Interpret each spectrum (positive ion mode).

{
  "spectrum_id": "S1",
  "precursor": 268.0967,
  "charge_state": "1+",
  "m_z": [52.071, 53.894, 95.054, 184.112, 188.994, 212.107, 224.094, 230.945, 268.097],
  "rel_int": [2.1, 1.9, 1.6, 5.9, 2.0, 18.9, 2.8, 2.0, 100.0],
  "annotation": ["", "", "", "C13H14N+", "", "C14H14NO+", "", "", "precursor"]
}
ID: Best ion formula, uncertain: C16H14NO3+. Class: Coumarins and derivatives. Estimated probability 0.86. Retention time: 8.2 min.
Structure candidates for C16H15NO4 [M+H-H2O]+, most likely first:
- Coumarin 343, O=C(O)c1cc2cc3c4c(c2oc1=O)CCCN4CCC3 (30%)
- something else (70%)

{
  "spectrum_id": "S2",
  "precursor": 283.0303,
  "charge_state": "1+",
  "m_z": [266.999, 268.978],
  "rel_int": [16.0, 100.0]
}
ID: Reads as inorganic or metal-containing ion. This scan alone may not settle the call. Estimated probability 0.78. Retention time: 9.0 min.

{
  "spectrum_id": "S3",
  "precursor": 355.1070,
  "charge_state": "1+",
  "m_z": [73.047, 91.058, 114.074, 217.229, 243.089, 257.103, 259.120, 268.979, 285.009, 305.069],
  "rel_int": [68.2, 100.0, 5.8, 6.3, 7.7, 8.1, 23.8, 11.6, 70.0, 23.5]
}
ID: Likely formula C14H18N4O5S ([M+H]+, ion C14H19N4O5S+). Retention time: 8.3 min.

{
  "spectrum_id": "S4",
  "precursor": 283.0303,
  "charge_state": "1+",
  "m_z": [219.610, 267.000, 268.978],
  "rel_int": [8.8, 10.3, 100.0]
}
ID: Probably not a sample metabolite as such: iron adduct ion, FeC8H19O5S+. Estimated probability 0.52. Retention time: 8.3 min.

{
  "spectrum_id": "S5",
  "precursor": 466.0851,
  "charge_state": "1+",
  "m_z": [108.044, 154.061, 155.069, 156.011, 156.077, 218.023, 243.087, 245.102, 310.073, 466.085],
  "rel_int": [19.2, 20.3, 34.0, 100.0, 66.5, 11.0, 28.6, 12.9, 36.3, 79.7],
  "annotation": ["C6H6NO+", "C6H8N3O2+", "C6H9N3O2+•", "C6H6NO2S+", "C6H10N3O2+", "", "", "", "C12H14N4O4S+•", "precursor"]
}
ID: [M+H]+ of C18H19N5O6S2; best candidate, uncertain: COc1cc(NS(=O)(=O)c2ccc(NS(=O)(=O)c3ccc(N)cc3)cc2)nc(OC)n1. Estimated probability 0.62. Retention time: 8.7 min.
Structure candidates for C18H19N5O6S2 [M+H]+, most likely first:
- COc1cc(NS(=O)(=O)c2ccc(NS(=O)(=O)c3ccc(N)cc3)cc2)nc(OC)n1 (62%)
- COc1ncnc(NS(=O)(=O)c2ccc(NS(=O)(=O)c3ccc(N)cc3)cc2)c1OC (8%)
- something else (30%)

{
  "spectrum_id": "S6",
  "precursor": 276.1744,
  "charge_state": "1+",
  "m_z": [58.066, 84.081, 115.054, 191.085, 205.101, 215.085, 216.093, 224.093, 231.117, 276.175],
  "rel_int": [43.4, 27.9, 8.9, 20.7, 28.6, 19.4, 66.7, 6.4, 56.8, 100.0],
  "annotation": ["C3H8N+ dimethyliminium", "C5H10N+", "C9H7+", "C15H11+", "C16H13+ (piece *C=C1c2ccccc2C=Cc2ccccc21)", "", "C17H12+•", "", "C18H15+", "precursor"]
}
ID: [M+H]+ of C20H21N, probably cyclobenzaprine, CN(C)CCC=C1c2ccccc2C=Cc2ccccc21. Estimated probability 0.76. Retention time: 7.3 min.
Structure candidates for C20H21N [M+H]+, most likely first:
- cyclobenzaprine, CN(C)CCC=C1c2ccccc2C=Cc2ccccc21 (76%)
- something else (24%)

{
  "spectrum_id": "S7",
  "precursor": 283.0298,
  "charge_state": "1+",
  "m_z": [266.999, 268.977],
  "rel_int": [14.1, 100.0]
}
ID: Reads as inorganic or metal-containing ion. Estimated probability 0.80. Retention time: 7.4 min.

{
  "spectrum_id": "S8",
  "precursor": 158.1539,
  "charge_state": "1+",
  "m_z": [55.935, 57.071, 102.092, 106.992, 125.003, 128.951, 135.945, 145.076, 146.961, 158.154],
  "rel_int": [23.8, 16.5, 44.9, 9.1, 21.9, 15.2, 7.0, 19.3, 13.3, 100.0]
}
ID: Likely formula C9H19NO ([M+H]+, ion C9H20NO+). Retention time: 9.1 min.

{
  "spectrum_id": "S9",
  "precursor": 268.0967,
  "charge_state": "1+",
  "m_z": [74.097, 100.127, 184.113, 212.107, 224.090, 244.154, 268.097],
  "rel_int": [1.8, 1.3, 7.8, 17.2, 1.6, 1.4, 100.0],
  "annotation": ["", "", "C13H14N+", "C14H14NO+", "", "", "precursor"]
}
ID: Best ion formula, uncertain: C16H14NO3+. Class: Coumarins and derivatives. Estimated probability 0.83. Retention time: 7.5 min.
Structure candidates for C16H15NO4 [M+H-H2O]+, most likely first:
- Coumarin 343, O=C(O)c1cc2cc3c4c(c2oc1=O)CCCN4CCC3 (30%)
- something else (70%)

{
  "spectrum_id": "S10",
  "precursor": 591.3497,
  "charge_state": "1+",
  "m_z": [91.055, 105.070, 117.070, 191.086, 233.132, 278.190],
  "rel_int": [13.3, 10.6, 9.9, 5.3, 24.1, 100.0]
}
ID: Fragments with one fitting formula: 117.070 C9H9+, 105.070 C8H9+, 91.055 C7H7+. Formula candidates: C40H48ClN2+ (97% of fragment height). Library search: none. Retention time: 7.4 min.

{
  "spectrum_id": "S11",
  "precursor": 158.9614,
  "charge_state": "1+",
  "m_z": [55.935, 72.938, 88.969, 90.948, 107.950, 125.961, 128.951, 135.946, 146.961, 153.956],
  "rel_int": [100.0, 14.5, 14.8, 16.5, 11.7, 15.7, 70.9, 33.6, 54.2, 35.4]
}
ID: Reads as inorganic or metal-containing ion. Estimated probability 0.80. Retention time: 7.2 min.

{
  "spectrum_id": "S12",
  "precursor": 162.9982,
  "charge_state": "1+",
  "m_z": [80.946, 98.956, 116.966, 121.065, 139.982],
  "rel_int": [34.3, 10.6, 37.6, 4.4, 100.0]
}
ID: Reads as inorganic or metal-containing ion. Estimated probability 0.80. Retention time: 6.8 min.

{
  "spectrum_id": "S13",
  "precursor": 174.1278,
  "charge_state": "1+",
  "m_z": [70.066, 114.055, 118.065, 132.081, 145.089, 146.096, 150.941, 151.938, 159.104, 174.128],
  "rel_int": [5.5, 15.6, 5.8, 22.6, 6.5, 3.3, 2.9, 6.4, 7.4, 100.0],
  "annotation": ["C4H8N+", "", "C8H8N+", "C9H10N+", "C10H11N+•", "C10H12N+", "", "", "C11H13N+•", "precursor"]
}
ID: [M+H]+ of C12H15N, probably 2,2,4-Trimethyl-1,2-dihydroquinoline, CC1=CC(C)(C)Nc2ccccc21. Estimated probability 0.72. Retention time: 8.9 min.
Structure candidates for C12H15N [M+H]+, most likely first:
- 2,2,4-Trimethyl-1,2-dihydroquinoline, CC1=CC(C)(C)Nc2ccccc21 (72%)
- something else (28%)

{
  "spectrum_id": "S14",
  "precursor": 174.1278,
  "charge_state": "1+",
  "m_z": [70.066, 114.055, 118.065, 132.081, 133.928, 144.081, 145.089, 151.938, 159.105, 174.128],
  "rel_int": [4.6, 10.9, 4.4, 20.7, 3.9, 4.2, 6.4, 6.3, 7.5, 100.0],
  "annotation": ["C4H8N+", "", "C8H8N+", "C9H10N+", "", "C10H10N+", "C10H11N+•", "", "C11H13N+•", "precursor"]
}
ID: [M+H]+ of C12H15N, probably 2,2,4-Trimethyl-1,2-dihydroquinoline, CC1=CC(C)(C)Nc2ccccc21. Estimated probability 0.71. Retention time: 7.6 min.
Structure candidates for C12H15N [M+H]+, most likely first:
- 2,2,4-Trimethyl-1,2-dihydroquinoline, CC1=CC(C)(C)Nc2ccccc21 (71%)
- something else (29%)

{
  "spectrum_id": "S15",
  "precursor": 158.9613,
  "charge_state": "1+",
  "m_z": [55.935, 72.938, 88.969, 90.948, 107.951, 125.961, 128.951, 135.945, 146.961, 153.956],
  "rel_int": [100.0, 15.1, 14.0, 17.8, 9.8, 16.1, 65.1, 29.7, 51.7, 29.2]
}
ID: Reads as inorganic or metal-containing ion. Estimated probability 0.80. Retention time: 7.6 min.

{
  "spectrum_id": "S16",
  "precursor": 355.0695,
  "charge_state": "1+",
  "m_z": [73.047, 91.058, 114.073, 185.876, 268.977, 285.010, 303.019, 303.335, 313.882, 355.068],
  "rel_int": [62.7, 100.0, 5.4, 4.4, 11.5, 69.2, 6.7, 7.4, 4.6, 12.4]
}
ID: Reads as siloxane background ion. Estimated probability 0.95. Retention time: 8.4 min.

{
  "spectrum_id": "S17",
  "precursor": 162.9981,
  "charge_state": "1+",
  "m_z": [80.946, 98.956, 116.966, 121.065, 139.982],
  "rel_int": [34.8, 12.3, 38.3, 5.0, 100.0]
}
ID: Reads as inorganic or metal-containing ion. Estimated probability 0.80. Retention time: 7.9 min.

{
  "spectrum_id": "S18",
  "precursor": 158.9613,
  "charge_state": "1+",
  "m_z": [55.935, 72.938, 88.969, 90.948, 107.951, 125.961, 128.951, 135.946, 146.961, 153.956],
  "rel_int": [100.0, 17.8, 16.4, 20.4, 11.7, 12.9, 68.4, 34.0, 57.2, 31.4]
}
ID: Reads as inorganic or metal-containing ion. Estimated probability 0.80. Retention time: 8.5 min.

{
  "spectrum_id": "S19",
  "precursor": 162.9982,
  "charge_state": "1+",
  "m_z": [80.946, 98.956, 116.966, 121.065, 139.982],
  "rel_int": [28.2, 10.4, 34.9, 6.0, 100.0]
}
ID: Reads as inorganic or metal-containing ion. Estimated probability 0.80. Retention time: 8.7 min.

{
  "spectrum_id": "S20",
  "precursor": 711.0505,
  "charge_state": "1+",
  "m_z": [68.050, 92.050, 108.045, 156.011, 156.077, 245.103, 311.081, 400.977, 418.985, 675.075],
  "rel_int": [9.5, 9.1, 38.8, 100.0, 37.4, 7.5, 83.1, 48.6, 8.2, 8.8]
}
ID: Fragments with one fitting formula: 156.077 C6H10N3O2+, 108.045 C6H6NO+. Formula: undetermined. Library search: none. Retention time: 7.3 min.

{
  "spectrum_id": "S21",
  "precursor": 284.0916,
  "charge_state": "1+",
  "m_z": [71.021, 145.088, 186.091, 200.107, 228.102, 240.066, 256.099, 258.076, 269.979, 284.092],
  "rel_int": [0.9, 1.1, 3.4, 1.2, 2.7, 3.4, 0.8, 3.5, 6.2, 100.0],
  "annotation": ["", "C10H11N+•", "", "C13H14NO+", "C14H14NO2+", "C14H10NO3+", "", "C14H12NO4+", "", "precursor"]
}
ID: The ion is C16H14NO4+. This ion alone may not settle the call. Estimated probability 0.96. Retention time: 8.6 min.

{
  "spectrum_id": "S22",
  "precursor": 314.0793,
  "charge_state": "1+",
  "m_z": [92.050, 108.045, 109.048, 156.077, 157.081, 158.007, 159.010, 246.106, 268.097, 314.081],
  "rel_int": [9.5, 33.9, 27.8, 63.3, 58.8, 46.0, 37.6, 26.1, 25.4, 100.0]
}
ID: Fragments with one fitting formula: 156.077 C6H10N3O2+, 108.045 C6H6NO+, 92.050 C6H6N+. Formula: undetermined. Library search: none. Retention time: 7.3 min.

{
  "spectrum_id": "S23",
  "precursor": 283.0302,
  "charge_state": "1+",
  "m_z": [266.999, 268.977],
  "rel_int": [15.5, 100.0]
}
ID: Reads as inorganic or metal-containing ion. This scan alone may not settle the call. Estimated probability 0.78. Retention time: 7.7 min.

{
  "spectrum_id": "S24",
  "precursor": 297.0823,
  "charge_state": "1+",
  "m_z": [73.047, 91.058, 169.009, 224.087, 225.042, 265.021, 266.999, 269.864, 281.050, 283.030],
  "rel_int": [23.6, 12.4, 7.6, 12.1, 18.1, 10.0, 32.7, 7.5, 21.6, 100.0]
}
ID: Probably not a sample metabolite as such: iron adduct ion, FeC10H25O4S+. Estimated probability 0.68. Retention time: 7.1 min.

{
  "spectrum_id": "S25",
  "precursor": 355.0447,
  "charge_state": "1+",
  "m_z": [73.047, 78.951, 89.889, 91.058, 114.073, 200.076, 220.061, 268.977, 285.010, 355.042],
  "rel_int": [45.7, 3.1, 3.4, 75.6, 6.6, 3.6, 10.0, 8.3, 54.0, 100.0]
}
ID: Reads as siloxane background ion. Estimated probability 0.95. Retention time: 7.3 min.

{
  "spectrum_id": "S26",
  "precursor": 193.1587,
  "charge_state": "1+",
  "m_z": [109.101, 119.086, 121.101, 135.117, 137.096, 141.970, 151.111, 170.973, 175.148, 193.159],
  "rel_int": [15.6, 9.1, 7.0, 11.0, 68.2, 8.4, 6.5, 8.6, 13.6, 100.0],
  "annotation": ["C8H13+", "C9H11+", "C9H13+", "C10H15+", "C9H13O+", "", "", "", "C13H19+", "precursor"]
}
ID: Likely formula C13H20O ([M+H]+, ion C13H21O+). Estimated probability 0.78. Retention time: 8.4 min.
Structure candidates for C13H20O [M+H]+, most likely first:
- Ionone, CC(=O)C=CC1C(C)=CCCC1(C)C (42%)
- 3,5,5-trimethyl-6-(2-methylprop-1-enyl)cyclohex-3-en-1-one, CC(C)=CC1C(=O)CC(C)=CC1(C)C (4%)
- something else (54%)

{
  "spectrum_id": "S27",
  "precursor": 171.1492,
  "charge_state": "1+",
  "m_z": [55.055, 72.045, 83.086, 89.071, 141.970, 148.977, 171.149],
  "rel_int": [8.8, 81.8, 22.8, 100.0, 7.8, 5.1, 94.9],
  "annotation": ["C4H7+", "C3H6NO+", "C6H11+", "C3H9N2O+", "", "", "precursor"]
}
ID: Likely formula C9H18N2O ([M+H]+, ion C9H19N2O+). Estimated probability 0.90. Retention time: 7.0 min.
Structure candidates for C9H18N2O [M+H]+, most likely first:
- 3-Cyclohexyl-1,1-dimethylurea, CN(C)C(=O)NC1CCCCC1 (28%)
- something else (72%)

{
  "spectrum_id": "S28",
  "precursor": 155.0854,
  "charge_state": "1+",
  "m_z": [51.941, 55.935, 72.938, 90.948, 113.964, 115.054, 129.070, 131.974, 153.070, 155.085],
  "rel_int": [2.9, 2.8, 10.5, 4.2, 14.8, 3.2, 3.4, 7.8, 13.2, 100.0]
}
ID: The ion is C12H11+. May be an in-source fragment. Retention time: 7.4 min.

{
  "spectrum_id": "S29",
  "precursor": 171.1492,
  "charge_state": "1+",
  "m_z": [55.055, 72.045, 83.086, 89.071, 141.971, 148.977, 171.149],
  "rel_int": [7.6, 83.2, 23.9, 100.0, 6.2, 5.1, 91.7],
  "annotation": ["C4H7+", "C3H6NO+", "C6H11+", "C3H9N2O+", "", "", "precursor"]
}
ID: Likely formula C9H18N2O ([M+H]+, ion C9H19N2O+). Estimated probability 0.90. Retention time: 7.5 min.
Structure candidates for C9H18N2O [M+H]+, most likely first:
- 3-Cyclohexyl-1,1-dimethylurea, CN(C)C(=O)NC1CCCCC1 (28%)
- something else (72%)

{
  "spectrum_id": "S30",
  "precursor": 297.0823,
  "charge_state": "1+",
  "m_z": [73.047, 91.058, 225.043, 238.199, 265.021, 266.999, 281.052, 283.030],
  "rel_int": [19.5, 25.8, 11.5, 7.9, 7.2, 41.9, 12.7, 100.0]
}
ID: Probably not a sample metabolite as such: iron adduct ion, FeC10H25O4S+. Estimated probability 0.68. Retention time: 7.6 min.

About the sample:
Acquired on: Q Exactive HF
Preparation in this study: Cells extracted with 20% or 80% methanol; analysed by LC-MS/MS on a Q Exactive HF.
Sample metadata: run type: pooled QC
Title: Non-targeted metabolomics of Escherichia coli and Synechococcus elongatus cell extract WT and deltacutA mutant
